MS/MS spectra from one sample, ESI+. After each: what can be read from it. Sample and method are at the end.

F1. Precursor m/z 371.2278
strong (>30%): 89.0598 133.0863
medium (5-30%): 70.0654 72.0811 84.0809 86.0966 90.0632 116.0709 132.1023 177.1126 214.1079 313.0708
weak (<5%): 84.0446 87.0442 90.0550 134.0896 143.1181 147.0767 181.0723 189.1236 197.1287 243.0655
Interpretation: Small ions: 133.0863 C6H13O3+, 132.1023 C6H14NO2+, 116.0709 C5H10NO2+, 89.0598 C4H9O2+, 86.0966 C5H12N+, 84.0809 C5H10N+, 72.0811 C4H10N+, 70.0654 C4H8N+. RT = 143 s

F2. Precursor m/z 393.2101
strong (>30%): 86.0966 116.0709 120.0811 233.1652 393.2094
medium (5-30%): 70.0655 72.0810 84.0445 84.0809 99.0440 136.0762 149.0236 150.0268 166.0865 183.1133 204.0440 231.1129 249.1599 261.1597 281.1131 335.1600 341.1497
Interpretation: Small ions: 166.0865 C9H12NO2+, 136.0762 C8H10NO+, 120.0811 C8H10N+, 116.0709 C5H10NO2+, 99.0440 C5H7O2+, 86.0966 C5H12N+, 84.0809 C5H10N+, 84.0445 C4H6NO+, 72.0810 C4H10N+, 70.0655 C4H8N+. RT = 144 s

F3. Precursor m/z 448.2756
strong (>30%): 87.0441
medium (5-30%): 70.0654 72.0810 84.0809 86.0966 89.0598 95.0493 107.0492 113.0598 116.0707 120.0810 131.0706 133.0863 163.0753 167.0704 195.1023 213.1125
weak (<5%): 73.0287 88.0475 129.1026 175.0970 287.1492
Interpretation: Tentative composition C18H42NO11+. Estimated probability 0.62. RT = 144 s.
Assigned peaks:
  87.0441 C4H7O2+
  89.0598 C4H9O2+
  95.0493 C6H7O+
  107.0492 C7H7O+
  113.0598 C6H9O2+
  131.0706 C6H11O3+
  133.0863 C6H13O3+
  163.0753 C10H11O2+
  167.0704 C9H11O3+
  195.1023 C11H15O3+
  213.1125 C11H17O4+

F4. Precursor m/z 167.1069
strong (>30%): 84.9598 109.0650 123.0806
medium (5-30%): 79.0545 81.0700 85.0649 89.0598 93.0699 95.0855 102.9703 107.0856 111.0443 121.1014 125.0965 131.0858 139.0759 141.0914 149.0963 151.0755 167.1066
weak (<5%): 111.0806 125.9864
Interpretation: C10H15O2+; most likely C10H14O2 as [M+H]+. No structure assigned. Estimated probability 0.81. RT = 144 s.
Assigned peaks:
  79.0545 C6H7+ (C4H8O2 lost)
  81.0700 C6H9+ (C4H6O2 lost)
  85.0649 C5H9O+ (C5H6O lost)
  93.0699 C7H9+ (C3H6O2 lost)
  95.0855 C7H11+ (C3H4O2 lost)
  107.0856 C8H11+ (C2H4O2 lost)
  109.0650 C7H9O+ (C3H6O lost)
  111.0443 C6H7O2+ (C4H8 lost)
  111.0806 C7H11O+ (C3H4O lost)
  121.1014 C9H13+ (CH2O2 lost)
  123.0806 C8H11O+ (C2H4O lost)
  125.0965 C8H13O+ (C2H2O lost)
  131.0858 C10H11+ (2 H2O lost)
  139.0759 C8H11O2+ (C2H4 lost)
  141.0914 C8H13O2+ (C2H2 lost)
  149.0963 C10H13O+ (H2O lost)
  151.0755 C9H11O2+ (CH4 lost)
  167.1066 C10H15O2+ precursor

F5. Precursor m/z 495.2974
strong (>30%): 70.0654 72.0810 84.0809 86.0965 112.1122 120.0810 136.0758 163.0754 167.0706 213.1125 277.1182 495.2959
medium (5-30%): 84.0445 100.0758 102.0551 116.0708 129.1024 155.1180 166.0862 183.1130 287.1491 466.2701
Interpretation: C28H39N4O4+; most likely C28H38N4O4 as [M+H]+. No structure assigned. Estimated probability 0.75. RT = 145 s.
Assigned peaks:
  70.0654 C4H8N+
  72.0810 C4H10N+
  84.0445 C4H6NO+
  84.0809 C5H10N+
  86.0965 C5H12N+
  100.0758 C5H10NO+
  102.0551 C4H8NO2+
  112.1122 C7H14N+
  116.0708 C5H10NO2+
  120.0810 C8H10N+
  129.1024 C6H13N2O+
  136.0758 C8H10NO+
  155.1180 C8H15N2O+
  163.0754 C10H11O2+
  166.0862 C9H12NO2+
  167.0706 C9H11O3+
  183.1130 C9H15N2O2+
  213.1125 C11H17O4+
  277.1182 C14H17N2O4+
  466.2701 C27H36N3O4+ (CH3N lost)
  495.2959 C28H39N4O4+ precursor
Ranked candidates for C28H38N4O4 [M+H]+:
  O=C1CC2NCCCNCCCCN(CCCN1)C(=O)CCc1ccc(O)c(c1)Oc1ccc2cc1 (in silico) (17%)
  none of these (83%)

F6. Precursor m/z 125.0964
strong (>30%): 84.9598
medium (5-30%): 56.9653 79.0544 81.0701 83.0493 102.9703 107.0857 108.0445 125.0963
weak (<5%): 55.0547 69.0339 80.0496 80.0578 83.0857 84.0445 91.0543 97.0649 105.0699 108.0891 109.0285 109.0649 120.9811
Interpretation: C8H13O+; most likely C8H12O as [M+H]+. No structure assigned. Some main peaks are unassigned, so the spectrum may be mixed. RT = 146 s

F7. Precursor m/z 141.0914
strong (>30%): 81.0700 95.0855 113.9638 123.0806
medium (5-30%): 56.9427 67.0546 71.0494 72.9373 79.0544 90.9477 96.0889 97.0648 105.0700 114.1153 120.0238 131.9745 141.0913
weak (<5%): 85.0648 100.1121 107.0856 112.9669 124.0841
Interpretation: Ion formula C8H13O2+; adduct and structure open. Estimated probability 1.00. RT = 147 s.
Assigned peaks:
  67.0546 C5H7+ (C3H6O2 lost)
  71.0494 C4H7O+ (C4H6O lost)
  79.0544 C6H7+ (C2H6O2 lost)
  81.0700 C6H9+ (C2H4O2 lost)
  85.0648 C5H9O+ (C3H4O lost)
  95.0855 C7H11+ (CH2O2 lost)
  97.0648 C6H9O+ (C2H4O lost)
  105.0700 C8H9+ (2 H2O lost)
  123.0806 C8H11O+ (H2O lost)
  141.0913 C8H13O2+ precursor

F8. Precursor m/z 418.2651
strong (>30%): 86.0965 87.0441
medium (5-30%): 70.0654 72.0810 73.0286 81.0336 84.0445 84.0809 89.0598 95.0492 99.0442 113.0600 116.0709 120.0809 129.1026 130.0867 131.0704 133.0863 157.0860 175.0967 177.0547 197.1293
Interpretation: Tentative composition C17H40NO10+. Estimated probability 0.59. RT = 147 s.
Assigned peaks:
  73.0286 C3H5O2+
  81.0336 C5H5O+
  87.0441 C4H7O2+
  89.0598 C4H9O2+
  95.0492 C6H7O+
  99.0442 C5H7O2+
  113.0600 C6H9O2+
  131.0704 C6H11O3+
  133.0863 C6H13O3+
  157.0860 C8H13O3+
  175.0967 C8H15O4+
  177.0547 C10H9O3+

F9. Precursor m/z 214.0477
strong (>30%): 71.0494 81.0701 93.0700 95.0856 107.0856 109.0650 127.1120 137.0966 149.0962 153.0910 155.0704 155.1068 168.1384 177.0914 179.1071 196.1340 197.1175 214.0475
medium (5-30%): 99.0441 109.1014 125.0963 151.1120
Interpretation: Ion formula C10H9NNaO3+; adduct and structure open. Another ion of the same compound would help confirm this. Some main peaks are unassigned, so the spectrum may be mixed. RT = 148 s

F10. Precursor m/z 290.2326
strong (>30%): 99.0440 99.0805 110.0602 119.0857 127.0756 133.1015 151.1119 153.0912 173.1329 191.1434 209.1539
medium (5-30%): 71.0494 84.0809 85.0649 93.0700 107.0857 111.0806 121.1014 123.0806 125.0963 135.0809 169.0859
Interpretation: Tentative composition C15H32NO4+. Estimated probability 0.63. RT = 149 s.
Assigned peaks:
  71.0494 C4H7O+
  85.0649 C5H9O+
  93.0700 C7H9+
  99.0440 C5H7O2+
  99.0805 C6H11O+
  107.0857 C8H11+
  111.0806 C7H11O+
  119.0857 C9H11+
  121.1014 C9H13+
  123.0806 C8H11O+
  125.0963 C8H13O+
  127.0756 C7H11O2+
  133.1015 C10H13+
  135.0809 C9H11O+
  151.1119 C10H15O+
  153.0912 C9H13O2+
  173.1329 C13H17+
  191.1434 C13H19O+ (C2H13NO3 lost)
  209.1539 C13H21O2+ (C2H11NO2 lost)

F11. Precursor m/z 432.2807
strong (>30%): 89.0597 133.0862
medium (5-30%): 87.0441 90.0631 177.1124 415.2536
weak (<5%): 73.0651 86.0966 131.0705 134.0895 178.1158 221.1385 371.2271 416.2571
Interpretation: [M+NH4]+ of C18H38O10, probably Nonaethylene glycol, OCCOCCOCCOCCOCCOCCOCCOCCOCCO. Estimated probability 0.88. RT = 150 s.
Assigned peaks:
  87.0441 C4H7O2+
  89.0597 C4H9O2+ (*CCOCCO)
  133.0862 C6H13O3+ (*CCOCCOCCO)
  177.1124 C8H17O4+ (*CCOCCOCCOCCO)
  415.2536 C18H39O10+ (NH3 lost)
Ranked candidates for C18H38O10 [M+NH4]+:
  Nonaethylene glycol, OCCOCCOCCOCCOCCOCCOCCOCCOCCO (88%)
  none of these (12%)

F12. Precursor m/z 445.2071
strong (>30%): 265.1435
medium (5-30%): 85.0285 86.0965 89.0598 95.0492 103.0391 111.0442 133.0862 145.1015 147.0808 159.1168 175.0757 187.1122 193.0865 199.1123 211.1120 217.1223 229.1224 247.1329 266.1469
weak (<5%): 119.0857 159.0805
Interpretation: Neutral losses: C6H12O6 to 265.1435. Small ions: 159.1168 C12H15+, 145.1015 C11H13+, 133.0862 C6H13O3+, 111.0442 C6H7O2+, 103.0391 C4H7O3+, 95.0492 C6H7O+, 89.0598 C4H9O2+, 86.0965 C5H12N+, 85.0285 C4H5O2+. RT = 150 s

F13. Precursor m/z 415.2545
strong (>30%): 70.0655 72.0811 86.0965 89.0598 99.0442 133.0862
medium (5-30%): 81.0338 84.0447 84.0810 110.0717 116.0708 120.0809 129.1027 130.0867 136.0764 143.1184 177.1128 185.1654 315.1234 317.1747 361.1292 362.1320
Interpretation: Candidate ion formulas, none certain: C19H35N4O6+, score 0.09. Small ions: 143.1184 C7H15N2O+, 136.0764 C8H10NO+, 133.0862 C6H13O3+, 130.0867 C6H12NO2+, 129.1027 C6H13N2O+, 120.0809 C8H10N+, 116.0708 C5H10NO2+, 110.0717 C5H8N3+, 99.0442 C5H7O2+, 89.0598 C4H9O2+, 86.0965 C5H12N+, 84.0810 C5H10N+, 84.0447 C4H6NO+, 81.0338 C5H5O+, 72.0811 C4H10N+, 70.0655 C4H8N+. RT = 150 s

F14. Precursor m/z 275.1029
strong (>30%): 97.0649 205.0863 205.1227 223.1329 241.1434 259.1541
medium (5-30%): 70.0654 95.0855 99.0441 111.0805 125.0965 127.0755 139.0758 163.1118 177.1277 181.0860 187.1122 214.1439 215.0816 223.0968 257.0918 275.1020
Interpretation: Ion formula C14H15N2O4+; adduct and structure open. A better scan would help confirm this. RT = 151 s

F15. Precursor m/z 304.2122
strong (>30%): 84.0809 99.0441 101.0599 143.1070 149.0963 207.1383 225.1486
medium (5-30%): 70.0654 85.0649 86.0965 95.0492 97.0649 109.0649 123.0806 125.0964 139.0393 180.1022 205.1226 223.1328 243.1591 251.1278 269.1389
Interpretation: Tentative composition C15H30NO5+. Estimated probability 0.59. RT = 151 s.
Assigned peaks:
  85.0649 C5H9O+
  95.0492 C6H7O+
  97.0649 C6H9O+
  99.0441 C5H7O2+
  101.0599 C5H9O2+
  109.0649 C7H9O+
  123.0806 C8H11O+
  125.0964 C8H13O+
  139.0393 C7H7O3+
  143.1070 C8H15O2+
  149.0963 C10H13O+
  205.1226 C13H17O2+ (C2H13NO3 lost)
  207.1383 C13H19O2+ (C2H11NO3 lost)
  223.1328 C13H19O3+ (C2H11NO2 lost)
  225.1486 C13H21O3+ (C2H9NO2 lost)
  243.1591 C13H23O4+ (C2H7NO lost)

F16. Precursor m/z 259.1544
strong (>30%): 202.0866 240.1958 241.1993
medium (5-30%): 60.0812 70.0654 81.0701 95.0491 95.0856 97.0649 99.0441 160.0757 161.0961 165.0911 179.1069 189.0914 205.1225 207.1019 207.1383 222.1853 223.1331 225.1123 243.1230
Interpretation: Neutral losses: 2 H2O to 223.1331, 3 H2O to 205.1225. Small ions: 99.0441 C5H7O2+, 97.0649 C6H9O+, 95.0856 C7H11+, 95.0491 C6H7O+, 81.0701 C6H9+, 70.0654 C4H8N+, 60.0812 C3H10N+. RT = 152 s

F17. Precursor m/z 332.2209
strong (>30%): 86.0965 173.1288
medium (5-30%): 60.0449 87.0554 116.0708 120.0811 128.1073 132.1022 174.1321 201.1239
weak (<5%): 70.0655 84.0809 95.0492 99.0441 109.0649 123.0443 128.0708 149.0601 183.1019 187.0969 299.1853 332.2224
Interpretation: Small ions: 132.1022 C6H14NO2+, 128.1073 C7H14NO+, 120.0811 C8H10N+, 116.0708 C5H10NO2+, 87.0554 C3H7N2O+, 86.0965 C5H12N+, 60.0449 C2H6NO+. RT = 153 s

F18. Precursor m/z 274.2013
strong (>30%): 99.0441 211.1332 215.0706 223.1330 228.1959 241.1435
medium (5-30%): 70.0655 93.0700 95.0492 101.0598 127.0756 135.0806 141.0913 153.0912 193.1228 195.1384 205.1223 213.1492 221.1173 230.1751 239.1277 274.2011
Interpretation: Tentative composition C14H28NO4+. A better scan would help confirm this. Estimated probability 0.79. RT = 153 s.
Assigned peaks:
  70.0655 C4H8N+
  93.0700 C7H9+
  95.0492 C6H7O+
  99.0441 C5H7O2+
  101.0598 C5H9O2+
  127.0756 C7H11O2+
  135.0806 C9H11O+
  141.0913 C8H13O2+
  193.1228 C12H17O2+ (C2H11NO2 lost)
  195.1384 C12H19O2+ (C2H9NO2 lost)
  211.1332 C12H19O3+ (C2H9NO lost)
  213.1492 C12H21O3+ (C2H7NO lost)
  228.1959 C13H26NO2+ (CH2O2 lost)
  230.1751 C12H24NO3+ (C2H4O lost)
  274.2011 C14H28NO4+ precursor

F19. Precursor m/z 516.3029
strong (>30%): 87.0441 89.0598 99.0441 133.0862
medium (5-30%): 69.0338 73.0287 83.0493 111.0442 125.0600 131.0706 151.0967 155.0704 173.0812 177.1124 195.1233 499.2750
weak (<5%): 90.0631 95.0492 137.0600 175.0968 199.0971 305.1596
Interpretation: Tentative composition C22H46NO12+. Estimated probability 0.69. RT = 154 s.
Assigned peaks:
  69.0338 C4H5O+
  73.0287 C3H5O2+
  83.0493 C5H7O+
  87.0441 C4H7O2+
  89.0598 C4H9O2+
  95.0492 C6H7O+
  99.0441 C5H7O2+
  111.0442 C6H7O2+
  125.0600 C7H9O2+
  131.0706 C6H11O3+
  133.0862 C6H13O3+
  137.0600 C8H9O2+
  151.0967 C6H15O4+
  155.0704 C8H11O3+
  173.0812 C8H13O4+
  175.0968 C8H15O4+
  177.1124 C8H17O4+
  195.1233 C8H19O5+
  199.0971 C10H15O4+
  499.2750 C22H43O12+ (NH3 lost)
Ranked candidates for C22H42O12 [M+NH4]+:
  OCCOCCOCCOCCOC1COC2C(OCCOCCOCCOCCO)COC12 (28%)
  O=C(CCCCC(=O)OCCOCCOCCOCCO)OCCOCCOCCOCCO (6%)
  OCCOCCOCCOCCOCCOC1COC2C(OCCOCCOCCO)COC12 (in silico) (3%)
  none of these (63%)

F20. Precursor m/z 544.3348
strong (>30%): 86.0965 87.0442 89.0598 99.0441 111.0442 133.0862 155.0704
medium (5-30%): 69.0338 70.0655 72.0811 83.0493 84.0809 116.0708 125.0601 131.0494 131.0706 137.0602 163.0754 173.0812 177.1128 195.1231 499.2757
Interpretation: Tentative composition C24H50NO12+. Estimated probability 0.75. RT = 154 s.
Assigned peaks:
  69.0338 C4H5O+
  83.0493 C5H7O+
  87.0442 C4H7O2+
  89.0598 C4H9O2+
  99.0441 C5H7O2+
  111.0442 C6H7O2+
  125.0601 C7H9O2+
  131.0494 C9H7O+
  131.0706 C6H11O3+
  133.0862 C6H13O3+
  137.0602 C8H9O2+
  155.0704 C8H11O3+
  163.0754 C10H11O2+
  173.0812 C8H13O4+
  177.1128 C8H17O4+
  195.1231 C8H19O5+
  499.2757 C22H43O12+ (C2H7N lost)

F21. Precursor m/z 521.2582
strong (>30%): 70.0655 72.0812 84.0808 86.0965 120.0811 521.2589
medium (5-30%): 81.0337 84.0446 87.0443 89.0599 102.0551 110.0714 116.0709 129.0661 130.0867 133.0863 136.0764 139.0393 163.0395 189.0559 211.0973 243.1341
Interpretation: Small ions: 139.0393 C7H7O3+, 133.0863 C6H13O3+, 130.0867 C6H12NO2+, 129.0661 C5H9N2O2+, 120.0811 C8H10N+, 116.0709 C5H10NO2+, 110.0714 C5H8N3+, 102.0551 C4H8NO2+, 89.0599 C4H9O2+, 87.0443 C4H7O2+, 86.0965 C5H12N+, 84.0808 C5H10N+, 84.0446 C4H6NO+, 81.0337 C5H5O+, 72.0812 C4H10N+, 70.0655 C4H8N+. RT = 154 s

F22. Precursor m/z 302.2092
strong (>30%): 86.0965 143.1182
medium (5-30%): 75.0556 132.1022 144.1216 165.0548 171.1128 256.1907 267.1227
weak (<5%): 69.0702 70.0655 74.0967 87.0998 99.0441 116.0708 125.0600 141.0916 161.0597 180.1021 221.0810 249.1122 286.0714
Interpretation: Small ions: 171.1128 C8H15N2O2+, 143.1182 C7H15N2O+, 132.1022 C6H14NO2+, 86.0965 C5H12N+, 75.0556 C2H7N2O+. RT = 155 s

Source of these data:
Organism or sample type: Homo sapiens
MS platform: Q Exactive
Study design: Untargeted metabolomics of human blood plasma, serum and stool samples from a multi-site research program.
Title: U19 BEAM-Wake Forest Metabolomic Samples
